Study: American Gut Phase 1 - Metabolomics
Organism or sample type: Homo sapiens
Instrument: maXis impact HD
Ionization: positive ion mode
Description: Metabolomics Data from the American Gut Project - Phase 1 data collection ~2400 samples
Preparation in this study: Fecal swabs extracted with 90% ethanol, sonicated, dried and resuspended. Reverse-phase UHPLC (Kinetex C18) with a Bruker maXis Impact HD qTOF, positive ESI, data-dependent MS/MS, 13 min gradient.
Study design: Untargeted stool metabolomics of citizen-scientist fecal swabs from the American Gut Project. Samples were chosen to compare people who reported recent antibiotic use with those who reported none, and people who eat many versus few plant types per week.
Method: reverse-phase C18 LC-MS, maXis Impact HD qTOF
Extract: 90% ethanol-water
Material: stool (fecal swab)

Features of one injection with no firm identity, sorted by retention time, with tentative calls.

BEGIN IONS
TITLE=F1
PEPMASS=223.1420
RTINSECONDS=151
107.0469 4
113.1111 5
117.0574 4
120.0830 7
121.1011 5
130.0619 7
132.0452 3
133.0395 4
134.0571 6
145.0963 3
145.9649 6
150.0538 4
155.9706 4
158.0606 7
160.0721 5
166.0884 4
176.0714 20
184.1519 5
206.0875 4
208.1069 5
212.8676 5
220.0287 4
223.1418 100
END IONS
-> Tentative composition C10H20N2NaO2+. Another ion of the same compound would help confirm this.

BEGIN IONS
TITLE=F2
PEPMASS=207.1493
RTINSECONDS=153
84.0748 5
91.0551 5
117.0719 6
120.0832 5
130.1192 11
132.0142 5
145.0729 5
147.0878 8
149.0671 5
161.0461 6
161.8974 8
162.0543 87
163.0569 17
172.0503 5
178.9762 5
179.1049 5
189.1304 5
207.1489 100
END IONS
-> Tentative composition C12H19N2O+. Another ion of the same compound would help confirm this. Some main peaks are unassigned, so the spectrum may be mixed.

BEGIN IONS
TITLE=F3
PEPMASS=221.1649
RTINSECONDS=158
85.0276 1
86.0955 15 C5H12N+
87.1008 3
91.0539 5 C7H7+
92.0583 1
96.0893 1
98.0255 1
103.1227 2 C5H15N2+
107.0491 2 C7H7O+
110.0711 2
115.0757 1
116.0774 2
117.0315 1
120.0829 3
121.0651 2 C8H9O+
123.1166 1 C9H15+
124.0387 2
148.0769 1
167.1073 2
169.9957 2
171.1267 2
176.1179 1
191.0275 1
204.1388 17 C13H18NO+
205.0808 3
205.1729 2
205.1949 1
221.1649 100 precursor
END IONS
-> C13H21N2O+; most likely C13H20N2O as [M+H]+. No structure assigned. (p = 0.89).
Chance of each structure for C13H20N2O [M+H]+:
- prilocaine, CCCNC(C)C(=O)Nc1ccccc1C (0.06)
- N-(5-aminopentyl)-2-phenylacetamide, NCCCCCNC(=O)Cc1ccccc1 (in silico) (0.06)
- N-(5-aminopentan-2-yl)-2-phenylacetamide, CC(CCCN)NC(=O)Cc1ccccc1 (0.04)
- not listed (0.84)

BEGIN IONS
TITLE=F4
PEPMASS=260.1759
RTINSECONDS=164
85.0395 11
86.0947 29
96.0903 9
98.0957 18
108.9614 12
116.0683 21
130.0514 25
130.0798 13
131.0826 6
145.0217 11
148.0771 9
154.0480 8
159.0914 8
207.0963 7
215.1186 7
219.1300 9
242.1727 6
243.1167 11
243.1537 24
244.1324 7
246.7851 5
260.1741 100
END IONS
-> Tentative composition C15H22N3O+.

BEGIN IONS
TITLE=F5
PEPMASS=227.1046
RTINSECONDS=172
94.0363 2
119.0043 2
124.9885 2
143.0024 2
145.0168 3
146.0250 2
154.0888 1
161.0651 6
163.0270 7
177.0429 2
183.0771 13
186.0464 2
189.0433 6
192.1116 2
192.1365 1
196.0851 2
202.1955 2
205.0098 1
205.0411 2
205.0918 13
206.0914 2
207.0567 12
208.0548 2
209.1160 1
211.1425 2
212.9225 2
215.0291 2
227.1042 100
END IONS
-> Tentative composition C13H16NaO2+. Another ion of the same compound would help confirm this.

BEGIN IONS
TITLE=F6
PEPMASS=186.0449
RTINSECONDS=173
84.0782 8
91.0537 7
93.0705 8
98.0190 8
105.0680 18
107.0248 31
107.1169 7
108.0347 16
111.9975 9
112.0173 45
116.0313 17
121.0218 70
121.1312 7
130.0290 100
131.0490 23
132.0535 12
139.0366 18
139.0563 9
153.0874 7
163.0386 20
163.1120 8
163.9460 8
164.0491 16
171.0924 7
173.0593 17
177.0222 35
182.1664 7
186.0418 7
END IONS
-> No annotation.

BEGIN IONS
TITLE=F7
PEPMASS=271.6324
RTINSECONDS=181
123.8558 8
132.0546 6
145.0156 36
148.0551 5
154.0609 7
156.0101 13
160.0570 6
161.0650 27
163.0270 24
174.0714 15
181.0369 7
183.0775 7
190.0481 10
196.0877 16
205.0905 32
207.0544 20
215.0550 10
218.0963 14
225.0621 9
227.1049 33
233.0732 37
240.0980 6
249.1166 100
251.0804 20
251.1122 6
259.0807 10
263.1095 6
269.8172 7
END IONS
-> Unassigned.

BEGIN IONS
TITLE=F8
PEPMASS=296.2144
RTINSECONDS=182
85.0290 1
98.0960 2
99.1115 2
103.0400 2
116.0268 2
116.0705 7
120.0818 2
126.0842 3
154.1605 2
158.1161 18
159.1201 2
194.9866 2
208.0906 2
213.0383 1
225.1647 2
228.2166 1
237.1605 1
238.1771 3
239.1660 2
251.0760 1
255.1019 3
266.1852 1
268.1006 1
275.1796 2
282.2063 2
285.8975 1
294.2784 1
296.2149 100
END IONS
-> Low-mass fragments fit 98.0960 C6H12N+.

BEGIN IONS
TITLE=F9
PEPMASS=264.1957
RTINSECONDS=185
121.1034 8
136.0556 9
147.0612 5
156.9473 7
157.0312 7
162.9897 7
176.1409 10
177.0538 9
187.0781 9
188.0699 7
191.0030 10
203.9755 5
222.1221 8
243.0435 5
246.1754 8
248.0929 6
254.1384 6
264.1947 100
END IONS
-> Tentative composition C16H26NO2+. A better scan would help confirm this.

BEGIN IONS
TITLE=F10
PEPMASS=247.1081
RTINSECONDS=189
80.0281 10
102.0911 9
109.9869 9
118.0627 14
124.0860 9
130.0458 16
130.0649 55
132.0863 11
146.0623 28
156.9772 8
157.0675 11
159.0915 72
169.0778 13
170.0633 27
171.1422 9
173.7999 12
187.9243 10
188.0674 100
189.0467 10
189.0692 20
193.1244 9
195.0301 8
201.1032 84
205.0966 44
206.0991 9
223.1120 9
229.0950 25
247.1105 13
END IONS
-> Composition C13H15N2O3+; not identified further. Another ion of the same compound would help confirm this.

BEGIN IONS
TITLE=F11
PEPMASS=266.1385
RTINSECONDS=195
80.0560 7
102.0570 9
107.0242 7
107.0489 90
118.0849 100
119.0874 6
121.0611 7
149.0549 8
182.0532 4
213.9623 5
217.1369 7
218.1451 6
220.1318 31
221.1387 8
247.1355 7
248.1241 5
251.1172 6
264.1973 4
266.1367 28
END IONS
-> Tentative composition C14H20NO4+.

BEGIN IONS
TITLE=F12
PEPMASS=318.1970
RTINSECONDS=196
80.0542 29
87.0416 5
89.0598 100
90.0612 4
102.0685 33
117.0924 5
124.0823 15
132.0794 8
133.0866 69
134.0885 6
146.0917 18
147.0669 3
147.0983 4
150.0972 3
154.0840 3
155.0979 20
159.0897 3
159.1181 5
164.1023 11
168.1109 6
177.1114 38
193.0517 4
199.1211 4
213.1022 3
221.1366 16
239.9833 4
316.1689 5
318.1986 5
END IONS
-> Low-mass fragments fit 146.0917 C5H12N3O2+, 89.0598 C4H9O2+. Possible markers: 89.0598 (polyethylene glycol unit).

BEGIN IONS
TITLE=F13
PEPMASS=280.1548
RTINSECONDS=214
84.0819 5
86.0958 66 C5H12N+
87.0977 9
107.0489 50 C7H7O+
132.1015 100 C6H14NO2+
133.1047 15
149.0653 3
234.1483 19 C14H20NO2+
235.1492 6
262.1426 4 C15H20NO3+
280.1557 26 precursor
END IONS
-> Tentative composition C15H22NO4+. A better scan would help confirm this. (p = 0.89)

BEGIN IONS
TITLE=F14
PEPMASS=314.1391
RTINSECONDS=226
107.0498 27 C7H7O+
119.9982 3
120.0804 100 C8H10N+
121.0653 3
121.0848 7
149.0603 11 C9H9O2+
166.0863 80 C9H12NO2+
167.0909 13
182.0996 3
293.9412 3
295.1223 3
314.1384 11 precursor
END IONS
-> Composition C18H20NO4+; not identified further. A better scan would help confirm this. (p = 0.95)

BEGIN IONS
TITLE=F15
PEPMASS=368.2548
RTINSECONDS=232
83.0487 100 C5H7O+
84.0796 4
87.0429 4
98.0968 8 C6H12N+
115.0759 41 C6H11O2+
116.0720 7
116.1067 8 C6H14NO+
127.0767 4
132.1015 3
144.1021 32 C7H14NO2+
156.1376 5 C9H18NO+
158.1180 18 C8H16NO2+
159.0999 5
174.1482 4
193.0488 4
264.1818 4
267.9581 3
287.2050 3
289.2075 4
295.0981 4
297.1316 3
303.0859 3
368.2558 44 precursor
END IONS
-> C19H34N3O4+; most likely C19H33N3O4 as [M+H]+. No structure assigned. (p = 0.78).
Chance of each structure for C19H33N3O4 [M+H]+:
- O=C(NCC1(N2CCOCC2)CCCCC1)N1CCC2(CC1)OCCO2 (in silico) (0.10)
- not listed (0.90)

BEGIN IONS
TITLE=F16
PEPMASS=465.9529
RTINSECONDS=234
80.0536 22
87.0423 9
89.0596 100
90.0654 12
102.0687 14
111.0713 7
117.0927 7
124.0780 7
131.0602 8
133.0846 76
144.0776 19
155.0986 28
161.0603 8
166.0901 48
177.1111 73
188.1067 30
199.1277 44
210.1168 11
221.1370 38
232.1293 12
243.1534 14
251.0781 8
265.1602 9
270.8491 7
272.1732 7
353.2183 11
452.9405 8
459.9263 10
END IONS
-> Low-mass fragments fit 131.0602 C8H7N2+, 89.0596 C4H9O2+. Possible markers: 89.0596 (polyethylene glycol unit).

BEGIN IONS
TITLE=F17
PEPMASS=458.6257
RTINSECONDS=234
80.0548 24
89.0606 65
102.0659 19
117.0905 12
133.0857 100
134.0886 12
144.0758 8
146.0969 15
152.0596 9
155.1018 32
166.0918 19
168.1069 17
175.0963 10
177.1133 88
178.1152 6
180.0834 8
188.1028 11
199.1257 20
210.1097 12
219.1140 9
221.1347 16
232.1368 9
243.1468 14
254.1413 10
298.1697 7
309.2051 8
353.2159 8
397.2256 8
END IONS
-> Low-mass fragments fit 146.0969 C10H12N+, 144.0758 C5H10N3O2+, 133.0857 C6H13O3+, 102.0659 C3H8N3O+. Possible markers: 133.0857 (polyethylene glycol unit).

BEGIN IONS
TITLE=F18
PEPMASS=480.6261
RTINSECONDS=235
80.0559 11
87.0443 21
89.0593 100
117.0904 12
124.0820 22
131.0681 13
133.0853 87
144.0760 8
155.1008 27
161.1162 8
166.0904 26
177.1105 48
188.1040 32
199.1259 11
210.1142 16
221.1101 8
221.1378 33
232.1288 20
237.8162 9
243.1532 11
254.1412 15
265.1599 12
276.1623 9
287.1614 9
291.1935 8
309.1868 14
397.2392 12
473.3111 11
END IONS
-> Low-mass fragments fit 144.0760 C5H10N3O2+, 89.0593 C4H9O2+, 87.0443 C4H7O2+. Possible markers: 89.0593 (polyethylene glycol unit).

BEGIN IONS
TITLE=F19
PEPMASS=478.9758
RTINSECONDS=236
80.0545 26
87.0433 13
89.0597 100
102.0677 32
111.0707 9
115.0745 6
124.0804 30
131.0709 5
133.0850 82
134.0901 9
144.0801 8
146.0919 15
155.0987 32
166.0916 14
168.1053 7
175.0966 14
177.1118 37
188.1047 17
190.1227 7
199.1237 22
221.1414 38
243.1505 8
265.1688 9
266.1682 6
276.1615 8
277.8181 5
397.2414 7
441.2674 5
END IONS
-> Low-mass fragments fit 146.0919 C5H12N3O2+, 144.0801 C10H10N+, 89.0597 C4H9O2+, 87.0433 C4H7O2+. Possible markers: 89.0597 (polyethylene glycol unit).
